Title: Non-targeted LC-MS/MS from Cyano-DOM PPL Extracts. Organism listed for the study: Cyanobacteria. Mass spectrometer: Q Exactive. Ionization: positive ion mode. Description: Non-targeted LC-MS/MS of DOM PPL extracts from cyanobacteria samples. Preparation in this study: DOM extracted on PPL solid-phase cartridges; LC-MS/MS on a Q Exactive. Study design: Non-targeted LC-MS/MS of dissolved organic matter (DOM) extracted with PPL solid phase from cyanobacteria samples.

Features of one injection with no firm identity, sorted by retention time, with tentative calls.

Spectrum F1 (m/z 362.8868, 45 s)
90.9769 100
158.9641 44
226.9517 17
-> Reads as inorganic or metal-containing ion. This scan alone may not settle the call.

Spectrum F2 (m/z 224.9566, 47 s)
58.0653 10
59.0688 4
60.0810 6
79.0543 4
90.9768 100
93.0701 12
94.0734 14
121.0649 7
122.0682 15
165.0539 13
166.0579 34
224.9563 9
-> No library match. No confident formula.

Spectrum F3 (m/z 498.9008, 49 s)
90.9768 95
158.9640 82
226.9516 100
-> Likely salt cluster ion: C7H3O10F6Na6+.

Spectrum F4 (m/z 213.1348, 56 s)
71.0603 4 C3H7N2+ loss of C6H10N2O2
72.0444 18 C3H6NO+ loss of C6H11N3O
87.0919 11 C4H11N2+ loss of C5H6N2O2
88.0758 7 C4H10NO+ loss of C5H7N3O
99.0556 49 C4H7N2O+ loss of C5H10N2O
113.0712 4 C5H9N2O+ loss of C4H8N2O
113.9639 5
114.0554 2 C5H8NO2+ loss of C4H9N3
115.0869 15 C5H11N2O+ loss of C4H6N2O
131.9740 2
141.0649 8 C6H9N2O2+ loss of C3H8N2
142.0976 29 C6H12N3O+ loss of C3H5NO
185.1396 9 C8H17N4O+ loss of CO
213.1346 100 C9H17N4O2+ precursor
-> Likely formula C9H16N4O2 ([M+H]+, ion C9H17N4O2+).
Structure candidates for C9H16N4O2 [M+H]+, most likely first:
  0.15 CC(=O)N1CN2CN(C1)CN(C(C)=O)C2
  0.85 something else

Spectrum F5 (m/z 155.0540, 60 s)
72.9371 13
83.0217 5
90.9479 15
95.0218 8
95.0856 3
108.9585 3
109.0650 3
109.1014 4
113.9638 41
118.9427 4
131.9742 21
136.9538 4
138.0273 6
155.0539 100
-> Reads as inorganic or metal-containing ion.

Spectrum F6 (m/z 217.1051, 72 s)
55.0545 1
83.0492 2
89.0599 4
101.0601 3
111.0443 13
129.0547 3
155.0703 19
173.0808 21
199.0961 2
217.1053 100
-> Tentative composition C9H14N4NaO+. The call may need more than this one scan.

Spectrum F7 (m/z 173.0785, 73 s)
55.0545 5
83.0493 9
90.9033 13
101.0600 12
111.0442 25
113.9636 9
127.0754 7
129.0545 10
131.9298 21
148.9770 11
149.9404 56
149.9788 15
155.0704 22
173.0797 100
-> Tentative composition C6H14NaO4+. The call may need more than this one scan.

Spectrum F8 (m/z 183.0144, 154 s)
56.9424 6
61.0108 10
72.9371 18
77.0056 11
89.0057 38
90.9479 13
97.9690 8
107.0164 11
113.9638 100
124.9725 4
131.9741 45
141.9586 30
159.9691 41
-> Reads as inorganic or metal-containing ion.
